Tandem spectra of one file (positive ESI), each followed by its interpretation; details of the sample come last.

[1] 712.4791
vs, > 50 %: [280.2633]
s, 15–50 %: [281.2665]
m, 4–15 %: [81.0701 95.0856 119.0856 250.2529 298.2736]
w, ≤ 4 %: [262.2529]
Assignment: Formula candidates: C42H66NO8+, score 0.23. RT = 4.8 min

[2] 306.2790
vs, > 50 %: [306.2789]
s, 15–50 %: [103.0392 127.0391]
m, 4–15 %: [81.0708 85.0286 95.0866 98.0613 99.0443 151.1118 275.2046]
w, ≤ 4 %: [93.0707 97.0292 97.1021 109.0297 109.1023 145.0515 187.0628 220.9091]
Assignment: Small ions: 103.0392 C4H7O3+, 99.0443 C5H7O2+, 97.1021 C7H13+, 97.0292 C5H5O2+, 93.0707 C7H9+, 85.0286 C4H5O2+, 81.0708 C6H9+. RT = 4.9 min

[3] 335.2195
vs, > 50 %: [335.2194 [precursor]]
m, 4–15 %: [81.0701 [C6H9+] 95.0857 [C7H11+]]
w, ≤ 4 %: [79.0545 [C6H7+] 83.0502 83.0858 [C6H11+] 93.0699 [C7H9+] 97.1014 [C7H13+] 105.0710 107.0856 [C8H11+] 109.1013 [C8H13+] 121.1027 123.1170 [C9H15+] 127.0392 [C6H7O3+] 133.1028 135.1169 [C10H15+] 195.1002 [C9H16NaO3+] 294.2442]
Assignment: Ion C18H32NaO4+, likely [M+Na]+ of C18H32O4; structure open. RT = 4.9 min

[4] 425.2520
vs, > 50 %: [177.0548 [C10H9O3+]]
s, 15–50 %: [145.0285 [C9H5O2+] 182.1540 337.1620 [C16H26NaO6+ (C5H12O lost)] 425.2517 [precursor]]
m, 4–15 %: [90.9777 96.0185 97.0265 [C3H6NaO2+] 130.0516 147.0443 [C9H7O2+] 156.0415 161.0620 169.0477 [C6H10NaO4+] 220.9388 269.1400 [C14H21O5+] 285.2422 [C17H33O3+] 295.1508 [C14H24NaO5+] 338.1656]
Assignment: Ion C21H38NaO7+, likely [M+Na]+ of C21H38O7; structure open. This scan alone may not settle the call. RT = 4.7 min

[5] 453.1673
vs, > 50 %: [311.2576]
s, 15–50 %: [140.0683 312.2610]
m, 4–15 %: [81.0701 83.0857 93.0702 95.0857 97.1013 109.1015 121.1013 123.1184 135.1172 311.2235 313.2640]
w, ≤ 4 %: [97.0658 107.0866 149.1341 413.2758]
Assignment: Tentative composition C24H30KO6+. This scan alone may not settle the call. Some main peaks are unassigned, so the spectrum may be mixed. RT = 4.9 min

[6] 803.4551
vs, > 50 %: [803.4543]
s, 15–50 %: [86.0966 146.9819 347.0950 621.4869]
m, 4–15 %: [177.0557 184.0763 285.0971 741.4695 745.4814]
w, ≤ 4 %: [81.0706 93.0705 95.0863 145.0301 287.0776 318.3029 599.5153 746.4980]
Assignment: Small ions: 95.0863 C7H11+, 93.0705 C7H9+, 86.0966 C5H12N+, 81.0706 C6H9+. Possible markers: 86.0966 (leucine or isoleucine immonium). RT = 4.9 min

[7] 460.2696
vs, > 50 %: [119.0857 [C9H11+]]
s, 15–50 %: [135.0806 [C9H11O+]]
m, 4–15 %: [107.0857 [C8H11+] 120.0890]
w, ≤ 4 %: [415.2119]
Assignment: Tentative composition C26H38NO6+. This scan alone may not settle the call. RT = 4.8 min

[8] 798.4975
vs, > 50 %: [85.0286 [C4H5O2+] 103.0391 [C4H7O3+] 127.0391 [C6H7O3+] 145.0497 [C6H9O4+] 163.0603 [C6H11O5+]]
s, 15–50 %: [187.0603 [C8H11O5+] 307.1016 [C12H19O9+]]
m, 4–15 %: [97.0287 [C5H5O2+] 99.0442 [C5H7O2+] 109.0286 [C6H5O2+] 128.0442 205.0739 271.0810 [C12H15O7+] 289.0915 [C12H17O8+] 439.3581 [C30H47O2+] 447.3484 [C28H47O4+]]
w, ≤ 4 %: [81.0336 184.0735]
Assignment: Ion C42H72NO13+, likely [M+NH4]+ of C42H68O13; structure open. RT = 4.9 min

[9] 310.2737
vs, > 50 %: [292.2632 [C19H34NO+ (H2O lost)] 310.2739 [precursor]]
s, 15–50 %: [93.0701 [C7H9+] 293.2664]
m, 4–15 %: [79.0552 [C6H7+] 81.0702 [C6H9+] 83.0866 95.0857 [C7H11+] 107.0867 109.1026 113.0611 121.1028 133.1029 148.0890 189.1161 264.2729 274.2529 [C19H32N+ (2 H2O lost)] 292.2017]
Assignment: Tentative composition C19H36NO2+. Another ion of the same compound would help confirm this. RT = 4.8 min

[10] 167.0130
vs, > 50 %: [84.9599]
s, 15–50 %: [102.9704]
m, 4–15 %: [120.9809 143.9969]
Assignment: Likely inorganic or metal-containing ion. RT = 4.8 min

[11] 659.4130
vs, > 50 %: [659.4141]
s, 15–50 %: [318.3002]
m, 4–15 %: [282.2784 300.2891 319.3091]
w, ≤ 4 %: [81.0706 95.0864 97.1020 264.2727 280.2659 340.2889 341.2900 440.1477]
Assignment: Tentative composition C36H60NaO9+. Another ion of the same compound would help confirm this. RT = 4.9 min

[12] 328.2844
vs, > 50 %: [81.0702 [C6H9+] 95.0856 [C7H11+] 109.1013 [C8H13+] 173.1174 [C9H17O3+] 328.2846 [precursor]]
s, 15–50 %: [75.0637 83.0857 [C6H11+] 93.0699 [C7H9+] 97.1014 [C7H13+] 107.0857 [C8H11+] 119.0858 [C9H11+] 121.1013 [C9H13+] 155.1070 [C9H15O2+] 207.1238 277.2160 280.2633 [C18H34NO+ (CH4O2 lost)] 295.2254 310.2726 [C19H36NO2+ (H2O lost)]]
Assignment: The ion is C19H38NO3+. This scan alone may not settle the call. RT = 4.9 min

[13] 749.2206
vs, > 50 %: [147.0441 [C9H7O2+] 215.0681 [C11H12NaO3+] 393.0941 [C20H18NaO7+]]
s, 15–50 %: [161.0601 [C10H9O2+] 184.0495 [C10H9NaO2+•] 185.0596 [C12H9O2+] 230.0548 [C11H11NaO4+•] 371.1128 [C20H19O7+] 378.1070 [C20H19NaO6+•] 437.1935 [C24H30NaO6+] 749.2227 [precursor]]
m, 4–15 %: [179.0734 181.0523 191.0730 193.0887 216.0746 [C11H13NaO3+•] 365.1068 394.1056 [C22H18O7+•]]
Assignment: Ion C40H38NaO13+, likely [M+Na]+ of C40H38O13; structure open. RT = 4.9 min

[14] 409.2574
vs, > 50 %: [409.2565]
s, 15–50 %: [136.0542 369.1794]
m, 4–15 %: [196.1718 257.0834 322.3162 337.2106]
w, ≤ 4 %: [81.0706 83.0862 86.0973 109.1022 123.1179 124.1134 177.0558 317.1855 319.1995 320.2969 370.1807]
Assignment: Small ions: 123.1179 C9H15+, 109.1022 C8H13+, 86.0973 C5H12N+, 83.0862 C6H11+, 81.0706 C6H9+. Possible markers: 86.0973 (leucine or isoleucine immonium). RT = 4.8 min

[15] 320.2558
vs, > 50 %: [320.2560 [precursor]]
m, 4–15 %: [81.0709 [C6H9+] 84.0448 [C4H6NO+] 123.1169 [C9H15+] 283.2873 301.2929]
w, ≤ 4 %: [79.0549 [C6H7+] 83.0502 [C5H7O+] 83.0862 [C6H11+] 86.0610 [C4H8NO+] 93.0708 [C7H9+] 95.0863 [C7H11+] 107.0868 109.1020 [C8H13+] 121.1025 124.1214 125.0973 280.2676]
Assignment: Tentative composition C18H35NNaO2+. Another ion of the same compound would help confirm this. RT = 4.9 min

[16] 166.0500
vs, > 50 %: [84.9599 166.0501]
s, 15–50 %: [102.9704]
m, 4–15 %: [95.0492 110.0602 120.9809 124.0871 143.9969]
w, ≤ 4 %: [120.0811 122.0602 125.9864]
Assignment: Reads as calcium adduct ion (CaC2H12N3O3+). RT = 4.9 min

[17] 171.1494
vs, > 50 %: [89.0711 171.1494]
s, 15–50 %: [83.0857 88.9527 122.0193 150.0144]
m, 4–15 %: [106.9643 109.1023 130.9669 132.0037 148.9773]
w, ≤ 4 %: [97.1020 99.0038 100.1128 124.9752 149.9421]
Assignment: Tentative composition C9H19N2O+. This scan alone may not settle the call. RT = 4.8 min

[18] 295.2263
vs, > 50 %: [81.0701 [C6H9+] 95.0856 [C7H11+] 99.0805 [C6H11O+] 277.2159 [C18H29O2+ (H2O lost)] 279.2316 295.2261 [precursor]]
s, 15–50 %: [85.1014 [C6H13+] 93.0700 [C7H9+] 107.0856 [C8H11+] 109.1013 [C8H13+] 113.0961 [C7H13O+] 121.1012 [C9H13+] 133.0648 [C9H9O+] 133.1013 [C10H13+] 135.1169 [C10H15+] 147.1170 [C11H15+] 149.1327 [C11H17+] 151.1119 [C10H15O+]]
Assignment: The ion is C18H31O3+. RT = 4.8 min

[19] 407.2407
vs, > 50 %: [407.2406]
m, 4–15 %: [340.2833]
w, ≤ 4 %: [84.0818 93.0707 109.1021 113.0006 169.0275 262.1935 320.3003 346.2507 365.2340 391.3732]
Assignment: Small ions: 109.1021 C8H13+, 93.0707 C7H9+, 84.0818 C5H10N+. Possible markers: 84.0818 (lysine or pipecolate immonium). RT = 4.9 min

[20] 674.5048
vs, > 50 %: [117.0911 [C6H13O2+]]
s, 15–50 %: [175.1332 [C9H19O3+]]
m, 4–15 %: [101.0967 [C6H13O+] 115.0757 [C6H11O2+] 118.0959 176.1381 233.1750 [C12H25O4+] 447.3464]
Assignment: [M+NH4]+ of C33H68O12; best candidate, uncertain: PPG (11), CC(O)COC(C)COC(C)COC(C)COC(C)COC(C)COC(C)COC(C)COC(C)COC(C)COC(C)CO. Class: Organooxygen compounds. RT = 4.7 min.
Chance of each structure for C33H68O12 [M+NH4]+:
- 70% PPG (11), CC(O)COC(C)COC(C)COC(C)COC(C)COC(C)COC(C)COC(C)COC(C)COC(C)COC(C)CO
- 30% none of these

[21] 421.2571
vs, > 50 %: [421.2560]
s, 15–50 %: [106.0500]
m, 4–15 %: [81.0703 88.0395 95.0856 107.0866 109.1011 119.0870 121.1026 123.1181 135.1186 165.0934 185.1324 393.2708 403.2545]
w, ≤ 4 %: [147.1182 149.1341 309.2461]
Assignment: Tentative composition C24H37O6+. This scan alone may not settle the call. RT = 4.9 min

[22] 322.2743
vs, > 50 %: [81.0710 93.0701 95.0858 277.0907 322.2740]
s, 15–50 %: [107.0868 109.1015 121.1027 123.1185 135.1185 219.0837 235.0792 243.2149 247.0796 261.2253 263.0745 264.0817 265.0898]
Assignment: The ion is C20H36NO2+. Some main peaks are unassigned, so the spectrum may be mixed. RT = 4.8 min

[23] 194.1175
vs, > 50 %: [95.0492 [C6H7O+ (C5H9NO lost)] 135.0442 [C8H7O2+ (C3H9N lost)] 167.0705 194.1177 [precursor]]
s, 15–50 %: [149.0599 [C9H9O2+ (C2H7N lost)] 150.0550 [C8H8NO2+ (C3H8 lost)] 178.0500]
m, 4–15 %: [107.0492 [C7H7O+ (C4H9NO lost)] 113.9637 121.0284 [C7H5O2+ (C4H11N lost)] 123.0805 [C8H11O+ (C3H5NO lost)] 131.9744 136.0476]
w, ≤ 4 %: [81.0701 [C6H9+] 93.0700 [C7H9+] 161.0602 168.0742 177.0547]
Assignment: The ion is C11H16NO2+. RT = 4.9 min

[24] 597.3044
vs, > 50 %: [337.2737 [C21H37O3+]]
s, 15–50 %: [81.0701 [C6H9+] 95.0856 [C7H11+] 338.2771]
m, 4–15 %: [83.0857 [C6H11+] 93.0700 [C7H9+] 97.1012 [C7H13+] 109.1013 [C8H13+] 121.1013 [C9H13+] 123.1169 [C9H15+]]
w, ≤ 4 %: [79.0544 91.0544 98.9842 107.0856 119.0857 133.1013 155.0105]
Assignment: A weak lead: LPI 18:2, C27H49O12P, [M+H]+. RT = 4.9 min

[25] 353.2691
vs, > 50 %: [147.0442 [C9H7O2+] 261.2212 [C18H29O+ (C3H8O3 lost)]]
s, 15–50 %: [81.0702 [C6H9+] 93.0700 [C7H9+] 95.0856 [C7H11+] 109.1013 [C8H13+] 121.1013 [C9H13+] 135.1169 [C10H15+] 243.2110 [C18H27+]]
m, 4–15 %: [79.0546 [C6H7+] 107.0857 [C8H11+] 119.0493 [C8H7O+] 123.1169 [C9H15+] 149.1328 [C11H17+] 173.1325 [C13H17+] 230.1402 262.2247 353.2692 [precursor]]
Assignment: Ion C21H37O4+, likely [M+H]+ of C21H36O4; structure open. RT = 4.8 min

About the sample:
Organism or sample type: Zea mays with Bacillus subtilis
Mass spectrometer: Q-Exactive
Preparation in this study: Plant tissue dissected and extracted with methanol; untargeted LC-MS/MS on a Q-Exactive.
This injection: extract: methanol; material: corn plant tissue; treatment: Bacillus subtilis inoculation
Study: Corn-Bacillus Interaction V
Accession: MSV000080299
